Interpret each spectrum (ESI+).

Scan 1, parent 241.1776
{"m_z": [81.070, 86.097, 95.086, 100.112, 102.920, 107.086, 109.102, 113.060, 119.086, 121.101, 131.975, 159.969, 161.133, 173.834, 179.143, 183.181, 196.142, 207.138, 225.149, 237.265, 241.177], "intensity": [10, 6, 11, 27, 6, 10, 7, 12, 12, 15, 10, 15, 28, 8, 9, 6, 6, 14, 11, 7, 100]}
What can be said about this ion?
No formula scored well. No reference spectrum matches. RT 210 s.

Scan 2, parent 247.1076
{"m_z": [61.944, 63.087, 83.060, 84.064, 84.960, 90.976, 98.060, 104.086, 119.049, 123.044, 124.087, 147.044, 149.962, 165.054, 166.086, 200.128, 224.927, 226.894, 228.160, 236.961, 247.107], "intensity": [4, 4, 100, 5, 6, 4, 20, 5, 10, 17, 31, 11, 5, 12, 4, 5, 37, 4, 5, 5, 82], "ion": ["", "", "C4H7N2+", "", "", "", "C5H8NO+", "", "C8H7O+", "C7H7O2+", "", "C9H7O2+", "", "C9H9O3+ (C4H6N2 lost)", "C9H12NO2+ (C4H3NO lost)", "", "", "", "", "", "C13H15N2O3+ precursor"]}
Best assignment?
C13H15N2O3+; most likely C13H14N2O3 as [M+H]+. No structure assigned. RT 33 s.

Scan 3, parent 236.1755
{"m_z": [55.935, 69.993, 84.020, 86.096, 90.977, 99.916, 102.061, 110.084, 111.092, 126.128, 135.117, 172.978, 174.915, 183.912, 213.923, 236.175], "intensity": [5, 3, 3, 16, 32, 4, 4, 4, 54, 6, 4, 5, 5, 9, 17, 100], "ion": ["", "", "", "C5H12N+", "", "", "", "", "C6H11N2+", "C8H16N+", "C10H15+", "", "", "", "", "C13H22N3O+ precursor"]}
What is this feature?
The ion is C13H22N3O+. This scan alone may not settle the call. RT 135 s.

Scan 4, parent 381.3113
{"m_z": [67.055, 69.070, 72.081, 81.070, 89.107, 91.054, 95.086, 98.060, 103.039, 107.086, 109.101, 121.101, 166.086, 229.195, 258.112, 259.120, 259.949, 346.274, 356.880, 363.300, 364.305, 381.311], "intensity": [10, 8, 100, 12, 68, 8, 10, 13, 8, 10, 9, 8, 8, 8, 14, 41, 8, 15, 8, 41, 9, 13], "ion": ["C5H7+", "C5H9+", "C4H10N+", "C6H9+", "C4H13N2+", "C7H7+", "C7H11+", "C5H8NO+", "C4H7O3+", "C8H11+", "C8H13+", "C9H13+", "C9H12NO2+", "", "", "", "", "C22H36NO2+ (H2O + NH3 lost)", "", "C22H39N2O2+ (H2O lost)", "", "C22H41N2O3+ precursor"]}
Annotation?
C22H41N2O3+; most likely C22H40N2O3 as [M+H]+. No structure assigned. RT 215 s.

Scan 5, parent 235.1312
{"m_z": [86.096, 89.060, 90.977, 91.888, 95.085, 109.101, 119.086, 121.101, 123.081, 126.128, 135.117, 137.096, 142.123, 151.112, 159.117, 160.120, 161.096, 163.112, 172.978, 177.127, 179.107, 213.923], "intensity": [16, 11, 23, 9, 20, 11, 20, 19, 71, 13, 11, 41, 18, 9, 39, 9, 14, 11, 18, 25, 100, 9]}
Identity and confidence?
Small ions: 163.112 C11H15O+, 159.117 C12H15+, 151.112 C10H15O+, 142.123 C8H16NO+, 137.096 C9H13O+, 135.117 C10H15+, 126.128 C8H16N+, 123.081 C8H11O+, 121.101 C9H13+, 119.086 C9H11+, 109.101 C8H13+, 95.085 C7H11+, 89.060 C4H9O2+, 86.096 C5H12N+. Commonly read as 86.096 (leucine or isoleucine immonium), though other structures fit. No formula scored well. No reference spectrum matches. RT 218 s.

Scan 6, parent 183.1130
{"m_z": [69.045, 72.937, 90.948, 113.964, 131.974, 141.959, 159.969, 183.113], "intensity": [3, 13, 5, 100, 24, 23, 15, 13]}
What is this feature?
Reads as inorganic or metal-containing ion. RT 47 s.

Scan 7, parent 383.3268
{"m_z": [57.962, 59.001, 67.054, 70.065, 72.081, 78.064, 79.054, 81.070, 90.977, 93.070, 103.038, 109.101, 123.042, 180.847, 212.853, 223.098, 226.222, 298.846, 348.289, 349.292, 365.316, 366.319], "intensity": [6, 6, 8, 15, 48, 6, 6, 9, 9, 8, 7, 9, 18, 7, 7, 8, 7, 8, 47, 23, 100, 38], "ion": ["", "", "C5H7+", "C4H8N+", "C4H10N+", "", "C6H7+", "C6H9+", "", "C7H9+", "C4H7O3+", "C8H13+", "", "", "", "", "", "", "C22H38NO2+ (H2O + NH3 lost)", "", "C22H41N2O2+ (H2O lost)", ""]}
What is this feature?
C22H43N2O3+; most likely C22H42N2O3 as [M+H]+. No structure assigned. RT 236 s.

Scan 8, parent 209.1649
{"m_z": [59.050, 63.937, 70.065, 80.948, 81.034, 87.044, 114.055, 117.091, 123.081, 142.050, 147.025, 149.060, 150.091, 151.039, 163.058, 163.123, 165.103, 171.113, 181.134, 193.134, 203.939, 209.165], "intensity": [14, 3, 6, 6, 11, 6, 6, 4, 4, 4, 4, 8, 4, 8, 5, 18, 5, 4, 17, 8, 6, 100], "ion": ["C3H7O+", "", "C4H8N+", "", "C5H5O+", "", "", "", "C8H11O+ (C4H10N2 lost)", "", "", "", "C9H12NO+ (C3H9N lost)", "", "", "C10H15N2+ (C2H6O lost)", "C9H13N2O+ (C3H8 lost)", "", "C10H17N2O+ (C2H4 lost)", "C11H17N2O+ (CH4 lost)", "", "C12H21N2O+ precursor"]}
Annotation?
C12H21N2O+; most likely C12H20N2O as [M+H]+. No structure assigned. RT 126 s.

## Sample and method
Species: Homo sapiens
Instrument: Q Exactive
Sample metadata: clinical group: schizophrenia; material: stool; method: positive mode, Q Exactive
Title: Schizophrenia and aging study
